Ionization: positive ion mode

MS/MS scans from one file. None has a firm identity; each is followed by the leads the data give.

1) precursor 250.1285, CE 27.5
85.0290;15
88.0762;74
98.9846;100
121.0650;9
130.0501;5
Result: Ion C10H20NO6+, likely [M+H]+ of C10H19NO6; structure open. Some main peaks are unassigned, so the spectrum may be mixed.

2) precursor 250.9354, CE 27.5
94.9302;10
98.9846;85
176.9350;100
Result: Reads as inorganic or metal-containing ion.

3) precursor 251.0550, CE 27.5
81.0705;4
89.0391;9 "C7H5+ (loss of C5H6O6)"
98.9846;25
107.0495;4 "C7H7O+ (loss of C5H4O5)"
117.0337;15 "C8H5O+ (loss of C4H6O5)"
135.0440;25 "C8H7O2+ (loss of C4H4O4)"
145.0284;20 "C9H5O2+ (loss of C3H6O4)"
163.0389;100 "C9H7O3+ (loss of C3H4O3)"
251.0545;93 "C12H11O6+ precursor"
Result: Ion C12H11O6+, likely [M+H]+ of C12H10O6; structure open.
Candidates for C12H10O6 [M+H]+, with the chance of each: O=C(C=Cc1ccc(O)c(O)c1)C=C(O)C(=O)O, p=21%; other, p=79%

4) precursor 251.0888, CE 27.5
84.0449;6
98.9845;100
105.0701;21 "C8H9+ (loss of C3H7NaO5)"
122.0965;6
163.0389;12 "C9H7O3+ (loss of C2H9NaO2)"
176.0619;7
177.0696;7
205.0646;17
223.0751;42
233.0595;8
251.0906;5 "C11H16NaO5+ precursor"
Result: Best ion formula, uncertain: C11H16NaO5+.

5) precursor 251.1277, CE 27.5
79.0549;15 "C6H7+ (loss of C8H12O4)"
81.0705;34 "C6H9+ (loss of C8H10O4)"
93.0704;17 "C7H9+ (loss of C7H10O4)"
95.0496;10 "C6H7O+ (loss of C8H12O3)"
98.9846;100
105.0702;14 "C8H9+ (loss of C6H10O4)"
109.0651;25 "C7H9O+ (loss of C7H10O3)"
119.0493;10 "C8H7O+ (loss of C6H12O3)"
121.0648;12 "C8H9O+ (loss of C6H10O3)"
135.0440;15 "C8H7O2+ (loss of C6H12O2)"
137.0596;27 "C8H9O2+ (loss of C6H10O2)"
145.1011;19 "C11H13+ (loss of C3H6O4)"
163.0389;47 "C9H7O3+ (loss of C5H12O)"
163.1116;12 "C11H15O+ (loss of C3H4O3)"
187.1114;18 "C13H15O+ (loss of CH2O2 + H2O)"
215.1065;22 "C14H15O2+ (loss of 2 H2O)"
223.0713;28
233.1126;11
Result: The ion is C14H19O4+.

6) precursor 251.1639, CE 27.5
81.0705;11 "C6H9+ (loss of C9H14O3)"
85.0654;9 "C5H9O+ (loss of C10H14O2)"
91.0547;9 "C7H7+ (loss of C8H16O3)"
93.0703;11 "C7H9+ (loss of C8H14O3)"
95.0496;15 "C6H7O+ (loss of C9H16O2)"
98.9846;100
105.0703;25 "C8H9+ (loss of C7H14O3)"
107.0858;12 "C8H11+ (loss of C7H12O3)"
119.0856;18 "C9H11+ (loss of C6H12O3)"
145.1008;14 "C11H13+ (loss of C4H10O3)"
147.1166;18 "C11H15+ (loss of C4H8O3)"
157.1014;11 "C12H13+ (loss of C3H10O3)"
159.1168;10 "C12H15+ (loss of C3H8O3)"
175.1116;29 "C12H15O+ (loss of C3H8O2)"
193.1222;10 "C12H17O2+ (loss of C3H6O)"
215.1429;10 "C15H19O+ (loss of 2 H2O)"
233.1535;19 "C15H21O2+ (loss of H2O)"
251.1635;28 "C15H23O3+ precursor"
Result: The ion is C15H23O3+.

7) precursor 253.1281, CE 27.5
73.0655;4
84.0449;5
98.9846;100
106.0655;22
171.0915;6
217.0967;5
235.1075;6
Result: Fragments with one fitting formula: 106.0655 C7H8N+, 84.0449 C4H6NO+. No formula scored well. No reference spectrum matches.

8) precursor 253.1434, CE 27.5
79.0549;13 "C6H7+ (loss of C8H14O4)"
81.0705;42 "C6H9+ (loss of C8H12O4)"
93.0703;21 "C7H9+ (loss of C7H12O4)"
95.0860;19 "C7H11+ (loss of C7H10O4)"
98.9846;100
105.0703;36 "C8H9+ (loss of C6H12O4)"
107.0859;25 "C8H11+ (loss of C6H10O4)"
109.0651;14 "C7H9O+ (loss of C7H12O3)"
119.0857;21 "C9H11+ (loss of C5H10O4)"
121.1012;22 "C9H13+ (loss of C5H8O4)"
123.1170;31 "C9H15+ (loss of C5H6O4)"
147.1167;83 "C11H15+ (loss of C3H6O4)"
165.1275;94 "C11H17O+ (loss of C3H4O3)"
183.1380;13 "C11H19O2+ (loss of C3H2O2)"
193.1222;13 "C12H17O2+ (loss of C2H4O2)"
217.1219;15 "C14H17O2+ (loss of 2 H2O)"
229.1432;14
235.1326;26 "C14H19O3+ (loss of H2O)"
Result: The ion is C14H21O4+.

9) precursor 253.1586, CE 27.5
98.9846;44
119.0858;9 "C9H11+ (loss of C9H10O)"
169.1012;10 "C13H13+ (loss of C5H8O)"
181.1011;11 "C14H13+ (loss of C4H8O)"
183.1167;9 "C14H15+ (loss of C4H6O)"
195.1168;14 "C15H15+ (loss of C3H6O)"
196.0882;8 "C14H12O+•"
196.1244;8 "C15H16+•"
209.0961;16 "C15H13O+ (loss of C3H8)"
210.1040;7 "C15H14O+•"
210.1399;9 "C16H18+•"
211.1118;20 "C15H15O+ (loss of C3H6)"
211.1477;17 "C16H19+ (loss of C2H2O)"
223.1116;35 "C16H15O+ (loss of C2H6)"
224.1192;12 "C16H16O+•"
225.1635;11 "C17H21+ (loss of CO)"
238.1351;30 "C17H18O+•"
253.1587;100 "C18H21O+ precursor"
Result: The ion is C18H21O+.

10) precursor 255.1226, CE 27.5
57.0344;16 "C3H5O+ (loss of C10H14O4)"
75.0447;10 "C3H7O2+ (loss of C10H12O3)"
91.0548;20 "C7H7+ (loss of C6H12O5)"
93.0704;7 "C7H9+ (loss of C6H10O5)"
98.9847;83
103.0546;55 "C8H7+ (loss of C5H12O5)"
110.0363;16 "C6H6O2+•"
119.0493;18 "C8H7O+ (loss of C5H12O4)"
121.0650;10 "C8H9O+ (loss of C5H10O4)"
123.0442;42 "C7H7O2+ (loss of C6H12O3)"
124.0525;8
131.0492;100 "C9H7O+ (loss of C4H12O4)"
137.0597;37 "C8H9O2+ (loss of C5H10O3)"
138.0677;29 "C8H10O2+•"
151.0755;15 "C9H11O2+ (loss of C4H8O3)"
163.0752;33 "C10H11O2+ (loss of C3H8O3)"
166.0623;38 "C9H10O3+•"
181.0856;24 "C10H13O3+ (loss of C3H6O2)"
Result: Ion C13H19O5+, likely [M+H]+ of C13H18O5; structure open.

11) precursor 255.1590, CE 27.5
67.0550;41 "C5H7+ (loss of C9H16O4)"
69.0707;34 "C5H9+ (loss of C9H14O4)"
79.0549;44 "C6H7+ (loss of C8H16O4)"
81.0341;35 "C5H5O+ (loss of C9H18O3)"
81.0706;50 "C6H9+ (loss of C8H14O4)"
85.0291;23 "C4H5O2+ (loss of C10H18O2)"
91.0547;22 "C7H7+ (loss of C7H16O4)"
93.0705;35 "C7H9+ (loss of C7H14O4)"
95.0496;25 "C6H7O+ (loss of C8H16O3)"
98.9847;100
113.0235;23 "C5H5O3+ (loss of C9H18O)"
126.0109;27
127.0141;28
128.0078;30
151.1117;42 "C10H15O+ (loss of C4H8O3)"
195.1380;36 "C12H19O2+ (loss of C2H4O2)"
219.1382;25 "C14H19O2+ (loss of 2 H2O)"
237.1487;35 "C14H21O3+ (loss of H2O)"
Result: Ion C14H23O4+, likely [M+H]+ of C14H22O4; structure open.

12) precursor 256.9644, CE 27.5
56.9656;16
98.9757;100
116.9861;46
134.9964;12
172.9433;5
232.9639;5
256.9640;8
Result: Reads as inorganic or metal-containing ion.

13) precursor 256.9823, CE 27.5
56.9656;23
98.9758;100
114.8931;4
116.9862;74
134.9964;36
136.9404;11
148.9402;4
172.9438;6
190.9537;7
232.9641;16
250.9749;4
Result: Reads as inorganic or metal-containing ion.

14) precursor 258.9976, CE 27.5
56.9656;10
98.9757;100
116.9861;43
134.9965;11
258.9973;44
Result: Reads as inorganic or metal-containing ion.

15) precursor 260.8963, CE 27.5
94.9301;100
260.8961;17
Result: Reads as inorganic or metal-containing ion.

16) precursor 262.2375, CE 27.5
57.0707;7 "C4H9+"
70.0659;20 "C4H8N+ (loss of C10H24O3)"
71.0862;4 "C5H11+ (loss of C9H21NO3)"
88.0762;27 "C4H10NO+ (loss of C10H22O2)"
102.0917;15 "C5H12NO+ (loss of C9H20O2)"
200.2008;53 "C12H26NO+ (loss of C2H6O2)"
244.2269;3 "C14H30NO2+ (loss of H2O)"
262.2375;100 "C14H32NO3+ precursor"
Result: [M+H]+ of C14H31NO3, probably 2-[2-(2-hydroxyethoxy)ethyl-octylamino]ethanol, CCCCCCCCN(CCO)CCOCCO.
Candidates for C14H31NO3 [M+H]+, with the chance of each: 2-[2-(2-hydroxyethoxy)ethyl-octylamino]ethanol, CCCCCCCCN(CCO)CCOCCO, p=70%; other, p=30%

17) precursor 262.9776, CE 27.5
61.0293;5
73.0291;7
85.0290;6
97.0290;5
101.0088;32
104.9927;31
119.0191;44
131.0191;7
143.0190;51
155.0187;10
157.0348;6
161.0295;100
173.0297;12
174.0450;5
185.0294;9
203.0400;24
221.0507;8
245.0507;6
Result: No formula scored well. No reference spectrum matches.

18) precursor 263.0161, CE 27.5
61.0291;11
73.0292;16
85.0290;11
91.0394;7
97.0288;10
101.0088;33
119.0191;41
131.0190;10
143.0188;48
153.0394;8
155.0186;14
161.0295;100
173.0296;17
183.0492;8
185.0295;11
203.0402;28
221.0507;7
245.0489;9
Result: Fragments with one fitting formula: 97.0288 C5H5O2+, 91.0394 C3H7O3+, 85.0290 C4H5O2+. No formula scored well. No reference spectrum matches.

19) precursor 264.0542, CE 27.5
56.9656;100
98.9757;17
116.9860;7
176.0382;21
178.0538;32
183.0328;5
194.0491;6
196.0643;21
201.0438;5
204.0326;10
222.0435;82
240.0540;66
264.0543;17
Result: Probably not a sample metabolite as such: calcium adduct ion, CaC11H14NO4+.

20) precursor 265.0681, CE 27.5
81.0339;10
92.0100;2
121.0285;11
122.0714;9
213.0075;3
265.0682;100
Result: Ranked ion formulas (unconfirmed): C9H9N6O4+, score 0.51. If right, neutral C9H8N6O4, [M+H]+. Under C9H9N6O4+: fragment formulas: 122.0714 C6H8N3+, 81.0339 C5H5O+. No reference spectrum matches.

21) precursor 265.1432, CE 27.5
67.0550;18 "C5H7+ (loss of C10H14O4)"
81.0705;14 "C6H9+ (loss of C9H12O4)"
99.0443;10 "C5H7O2+ (loss of C10H14O2)"
109.0287;24 "C6H5O2+ (loss of C9H16O2)"
109.1014;31 "C8H13+ (loss of C7H8O4)"
131.0856;10 "C10H11+ (loss of C5H10O4)"
135.0805;9 "C9H11O+ (loss of C6H10O3)"
137.0959;18 "C9H13O+ (loss of C6H8O3)"
145.0648;14 "C10H9O+ (loss of C5H12O3)"
161.0596;41 "C10H9O2+ (loss of C5H12O2)"
191.0700;40 "C11H11O3+ (loss of C4H10O)"
191.0856;34
201.1271;22 "C14H17O+ (loss of CH2O2 + H2O)"
219.0803;40
229.1220;19 "C15H17O2+ (loss of 2 H2O)"
247.0753;44
247.1326;26 "C15H19O3+ (loss of H2O)"
265.1435;100 "C15H21O4+ precursor"
Result: The ion is C15H21O4+.

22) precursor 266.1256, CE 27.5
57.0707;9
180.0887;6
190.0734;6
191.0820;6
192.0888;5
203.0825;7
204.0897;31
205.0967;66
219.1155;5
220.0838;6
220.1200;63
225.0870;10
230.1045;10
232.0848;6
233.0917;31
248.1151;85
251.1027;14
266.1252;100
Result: Losses from the precursor: H2O to 248.1151, 2 H2O to 230.1045, CH2O2 to 220.1200. No formula scored well. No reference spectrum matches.

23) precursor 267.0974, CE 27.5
84.0450;67 "C4H6NO+ (loss of C8H9NO4)"
92.0500;5 "C6H6N+ (loss of C6H9NO5)"
120.0445;100 "C7H6NO+ (loss of C5H9NO4)"
130.0499;20 "C5H8NO3+ (loss of C7H7NO2)"
138.0549;32 "C7H8NO2+ (loss of C5H7NO3)"
Result: Tentatively 2-[(4-amino-4-carboxybutanoyl)amino]benzoic acid, NC(CCC(=O)Nc1ccccc1C(=O)O)C(=O)O (C12H14N2O5, [M+H]+).
Candidates for C12H14N2O5 [M+H]+, with the chance of each: 2-[(4-amino-4-carboxybutanoyl)amino]benzoic acid, NC(CCC(=O)Nc1ccccc1C(=O)O)C(=O)O, p=61%; other, p=39%

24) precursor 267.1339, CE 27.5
84.0450;23 "C4H6NO+ (loss of C9H13NO3)"
93.0704;6 "C7H9+ (loss of C6H10N2O4)"
121.0650;100 "C8H9O+ (loss of C5H10N2O3)"
130.0500;14 "C5H8NO3+ (loss of C8H11NO)"
138.0913;17 "C8H12NO+ (loss of C5H7NO3)"
221.1286;5 "C12H17N2O2+ (loss of CH2O2)"
250.1075;15 "C13H16NO4+ (loss of NH3)"
267.1335;8 "C13H19N2O4+ precursor"
Result: [M+H]+ of C13H18N2O4, probably gamma-glutamyltyramine, NC(CCC(=O)NCCc1ccc(O)cc1)C(=O)O. Likely class: Carboxylic acids and derivatives.
Candidates for C13H18N2O4 [M+H]+, with the chance of each: gamma-glutamyltyramine, NC(CCC(=O)NCCc1ccc(O)cc1)C(=O)O, p=72%; NC(=O)CCC(NCCc1ccc(O)cc1)C(=O)O, p=3%; other, p=25%

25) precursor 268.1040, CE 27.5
136.0618;100 "C5H6N5+ (loss of C5H8O4)"
263.0285;8
268.1039;4 "C10H14N5O4+ precursor"
Result: Tentatively Adenosine, Nc1ncnc2c1ncn2C1OC(CO)C(O)C1O or a related isomer (C10H13N5O4, [M+H]+).
Candidates for C10H13N5O4 [M+H]+, with the chance of each: Adenosine, Nc1ncnc2c1ncn2C1OC(CO)C(O)C1O, p=37%; 2-(hydroxymethyl)-5-(2-imino-1H-purin-9-yl)oxolane-3,4-diol, N=c1nc2c(c[nH]1)ncn2C1OC(CO)C(O)C1O, p=4%; 2-(6-aminopurin-9-yl)-5-(hydroxymethyl)oxolane-2,4-diol, Nc1ncnc2c1ncn2C1(O)CC(O)C(CO)O1, p=4%; other, p=55%
